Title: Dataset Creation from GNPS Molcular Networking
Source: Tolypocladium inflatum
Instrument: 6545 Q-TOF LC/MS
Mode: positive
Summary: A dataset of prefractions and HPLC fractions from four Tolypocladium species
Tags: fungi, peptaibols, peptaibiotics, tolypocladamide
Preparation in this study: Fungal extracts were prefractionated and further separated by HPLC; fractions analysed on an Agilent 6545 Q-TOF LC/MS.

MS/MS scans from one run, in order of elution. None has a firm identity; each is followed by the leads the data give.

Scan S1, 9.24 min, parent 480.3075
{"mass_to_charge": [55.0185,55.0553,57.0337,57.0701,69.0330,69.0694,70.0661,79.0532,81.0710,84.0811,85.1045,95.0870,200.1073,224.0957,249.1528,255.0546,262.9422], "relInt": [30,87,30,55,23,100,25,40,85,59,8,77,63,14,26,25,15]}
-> Ion formula probably C23H47NO7P+.
Annotated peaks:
55.0185 C3H3O+
55.0553 C4H7+
57.0337 C3H5O+
57.0701 C4H9+
69.0330 C4H5O+
69.0694 C5H9+
70.0661 C4H8N+
81.0710 C6H9+
84.0811 C5H10N+
200.1073 C13H14NO+
249.1528 C18H19N+•

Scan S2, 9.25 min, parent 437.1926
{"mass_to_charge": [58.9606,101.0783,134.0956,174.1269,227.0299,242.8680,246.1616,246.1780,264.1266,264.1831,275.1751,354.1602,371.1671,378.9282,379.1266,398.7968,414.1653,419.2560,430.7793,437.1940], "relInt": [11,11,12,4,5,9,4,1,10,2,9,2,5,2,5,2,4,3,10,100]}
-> Composition C24H30NaO6+; not identified further. This ion alone may not settle the call.

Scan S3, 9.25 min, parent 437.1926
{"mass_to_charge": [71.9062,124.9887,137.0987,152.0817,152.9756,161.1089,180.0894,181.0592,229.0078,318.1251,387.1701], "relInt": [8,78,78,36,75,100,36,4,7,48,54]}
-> Composition C24H30NaO6+; not identified further. This ion alone may not settle the call. Much of the strong signal is not assigned to this ion.

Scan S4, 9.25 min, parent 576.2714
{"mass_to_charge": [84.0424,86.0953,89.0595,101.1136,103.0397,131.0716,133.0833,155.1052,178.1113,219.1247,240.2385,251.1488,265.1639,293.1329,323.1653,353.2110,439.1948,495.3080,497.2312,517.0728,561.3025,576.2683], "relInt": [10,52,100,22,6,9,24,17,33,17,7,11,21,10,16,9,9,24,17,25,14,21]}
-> Small ions: 103.0397 C4H7O3+, 89.0595 C4H9O2+. Often a marker: 89.0595 (polyethylene glycol unit); isomers are possible.

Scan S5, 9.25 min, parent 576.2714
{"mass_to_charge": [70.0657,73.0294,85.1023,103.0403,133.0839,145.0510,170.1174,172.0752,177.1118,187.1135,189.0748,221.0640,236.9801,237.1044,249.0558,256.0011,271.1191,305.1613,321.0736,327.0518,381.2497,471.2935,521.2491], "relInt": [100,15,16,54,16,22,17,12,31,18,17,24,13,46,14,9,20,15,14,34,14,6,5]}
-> Small ions: 145.0510 C7H5N4+, 70.0657 C4H8N+. Often a marker: 70.0657 (proline immonium); isomers are possible.

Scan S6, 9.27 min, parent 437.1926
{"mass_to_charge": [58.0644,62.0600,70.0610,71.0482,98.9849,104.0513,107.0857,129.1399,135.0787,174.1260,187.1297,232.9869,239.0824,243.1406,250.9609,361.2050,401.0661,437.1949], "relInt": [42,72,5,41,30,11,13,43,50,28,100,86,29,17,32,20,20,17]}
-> Composition C24H30NaO6+; not identified further. This ion alone may not settle the call. Much of the strong signal is not assigned to this ion.

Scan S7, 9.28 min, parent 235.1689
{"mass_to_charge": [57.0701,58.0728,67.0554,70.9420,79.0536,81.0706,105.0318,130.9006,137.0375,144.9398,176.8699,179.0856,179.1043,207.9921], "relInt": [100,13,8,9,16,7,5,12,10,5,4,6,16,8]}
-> C15H23O2+; most likely C15H22O2 as [M+H]+. No structure assigned.
Candidates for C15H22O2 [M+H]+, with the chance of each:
3,5-Ditert-butyl-4-hydroxybenzaldehyde, CC(C)(C)c1cc(C=O)cc(C(C)(C)C)c1O (0.17)
3,5-Di-tert-butylbenzoic acid, CC(C)(C)c1cc(C(=O)O)cc(C(C)(C)C)c1 (0.05)
3,5-Di-tert-butylsalicylaldehyde, CC(C)(C)c1cc(C=O)c(O)c(C(C)(C)C)c1 (0.03)
not listed (0.75)
Annotated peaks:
57.0701 C4H9+
79.0536 C6H7+
81.0706 C6H9+

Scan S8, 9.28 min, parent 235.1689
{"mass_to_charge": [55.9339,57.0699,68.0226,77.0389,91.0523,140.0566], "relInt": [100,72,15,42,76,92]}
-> Composition C15H23O2+; not identified further. Much of the strong signal is not assigned to this ion.

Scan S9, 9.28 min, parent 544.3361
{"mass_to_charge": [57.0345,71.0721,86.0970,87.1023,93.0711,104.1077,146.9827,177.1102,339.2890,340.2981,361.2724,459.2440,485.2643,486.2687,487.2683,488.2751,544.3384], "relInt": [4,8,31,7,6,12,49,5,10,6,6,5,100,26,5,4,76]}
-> C26H52NNaO7P+; most likely C26H52NO7P as [M+Na]+. No structure assigned. A better scan would help confirm this.
Annotated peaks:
57.0345 C3H5O+
86.0970 C5H12N+
93.0711 C7H9+
104.1077 C5H14NO+
146.9827 C2H5NaO4P+
361.2724 C21H38NaO3+
485.2643 C23H43NaO7P+ (C3H9N lost)
544.3384 C26H52NNaO7P+ (precursor)

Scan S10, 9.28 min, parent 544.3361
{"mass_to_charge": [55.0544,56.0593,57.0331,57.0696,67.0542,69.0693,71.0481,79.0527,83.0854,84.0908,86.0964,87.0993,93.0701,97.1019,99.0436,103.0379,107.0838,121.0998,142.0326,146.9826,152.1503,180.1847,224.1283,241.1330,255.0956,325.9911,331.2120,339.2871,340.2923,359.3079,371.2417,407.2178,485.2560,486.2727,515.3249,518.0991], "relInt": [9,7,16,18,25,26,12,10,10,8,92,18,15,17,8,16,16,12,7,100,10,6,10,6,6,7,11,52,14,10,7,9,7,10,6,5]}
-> Probably LPC 18:1, C26H52NO7P, as [M+Na]+.
Annotated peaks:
55.0544 C4H7+
57.0331 C3H5O+
57.0696 C4H9+
67.0542 C5H7+
69.0693 C5H9+
83.0854 C6H11+
86.0964 C5H12N+
93.0701 C7H9+
97.1019 C7H13+
99.0436 C5H7O2+
146.9826 C2H5NaO4P+
224.1283 C12H18NO3+
339.2871 C19H40NaO3+
407.2178 C17H37NaO7P+

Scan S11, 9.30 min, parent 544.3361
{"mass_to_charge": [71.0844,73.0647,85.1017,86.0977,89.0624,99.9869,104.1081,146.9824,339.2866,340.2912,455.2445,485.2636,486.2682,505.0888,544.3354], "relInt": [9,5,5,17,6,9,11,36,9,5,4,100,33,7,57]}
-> C26H52NNaO7P+; most likely C26H52NO7P as [M+Na]+. No structure assigned. A better scan would help confirm this.
Annotated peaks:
73.0647 C4H9O+
85.1017 C6H13+
104.1081 C5H14NO+
146.9824 C2H5NaO4P+
339.2866 C19H40NaO3+
485.2636 C23H43NaO7P+ (C3H9N lost)
544.3354 C26H52NNaO7P+ (precursor)

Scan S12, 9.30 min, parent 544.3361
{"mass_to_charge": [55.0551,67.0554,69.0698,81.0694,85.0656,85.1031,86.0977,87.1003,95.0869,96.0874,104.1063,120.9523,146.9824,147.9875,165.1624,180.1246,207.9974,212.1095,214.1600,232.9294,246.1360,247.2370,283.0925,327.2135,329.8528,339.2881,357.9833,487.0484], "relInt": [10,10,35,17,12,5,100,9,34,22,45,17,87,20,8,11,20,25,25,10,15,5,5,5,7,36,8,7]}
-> Composition C26H52NNaO7P+; not identified further. Class: Glycerophospholipids.
Annotated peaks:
55.0551 C4H7+
69.0698 C5H9+
81.0694 C6H9+
85.0656 C5H9O+
104.1063 C5H14NO+
146.9824 C2H5NaO4P+
214.1600 C15H20N+
283.0925 C8H21NaO7P+
339.2881 C19H40NaO3+

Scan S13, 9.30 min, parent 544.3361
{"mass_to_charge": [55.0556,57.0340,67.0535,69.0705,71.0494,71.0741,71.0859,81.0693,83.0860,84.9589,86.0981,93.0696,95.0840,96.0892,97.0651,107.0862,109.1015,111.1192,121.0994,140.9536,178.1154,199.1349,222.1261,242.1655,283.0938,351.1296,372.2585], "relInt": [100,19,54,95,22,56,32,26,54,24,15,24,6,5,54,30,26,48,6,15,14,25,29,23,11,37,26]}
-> Ion formula probably C26H52NNaO7P+. A better scan would help confirm this.
Annotated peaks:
57.0340 C3H5O+
67.0535 C5H7+
69.0705 C5H9+
71.0494 C4H7O+
71.0859 C5H11+
81.0693 C6H9+
83.0860 C6H11+
93.0696 C7H9+
97.0651 C6H9O+
107.0862 C8H11+
109.1015 C8H13+

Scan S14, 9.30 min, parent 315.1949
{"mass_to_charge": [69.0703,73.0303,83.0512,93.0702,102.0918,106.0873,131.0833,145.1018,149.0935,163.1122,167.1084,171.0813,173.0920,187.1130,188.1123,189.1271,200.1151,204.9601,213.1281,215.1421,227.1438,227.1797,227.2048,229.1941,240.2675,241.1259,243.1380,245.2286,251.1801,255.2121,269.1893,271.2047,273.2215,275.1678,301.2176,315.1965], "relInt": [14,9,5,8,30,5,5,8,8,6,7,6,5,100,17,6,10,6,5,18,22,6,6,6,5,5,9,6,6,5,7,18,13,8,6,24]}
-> [M+H]+ of C20H26O3; probably CC(C)c1ccc2c(c1)C(=O)CC1C(C)(C(=O)O)CCCC21C or a near isomer.
Candidates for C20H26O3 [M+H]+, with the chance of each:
CC(C)c1ccc2c(c1)C(=O)CC1C(C)(C(=O)O)CCCC21C (0.43)
not listed (0.57)
Annotated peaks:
69.0703 C5H9+
93.0702 C7H9+
145.1018 C11H13+
163.1122 C11H15O+
171.0813 C12H11O+
187.1130 C13H15O+
189.1271 C13H17O+
213.1281 C15H17O+
227.1438 C16H19O+ (C4H8O2 lost)
227.1797 C17H23+ (C3H4O3 lost)
243.1380 C16H19O2+ (C4H8O lost)
251.1801 C19H23+ (CH2O2 + H2O lost)
315.1965 C20H27O3+ (precursor)

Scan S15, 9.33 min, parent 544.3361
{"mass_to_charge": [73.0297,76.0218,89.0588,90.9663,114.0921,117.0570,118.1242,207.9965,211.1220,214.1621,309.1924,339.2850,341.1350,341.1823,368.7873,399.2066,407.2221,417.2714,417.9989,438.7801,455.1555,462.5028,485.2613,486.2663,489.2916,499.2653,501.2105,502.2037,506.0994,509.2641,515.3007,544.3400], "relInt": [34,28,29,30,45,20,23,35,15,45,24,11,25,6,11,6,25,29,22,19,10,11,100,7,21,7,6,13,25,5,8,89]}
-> Ion formula probably C26H52NNaO7P+.
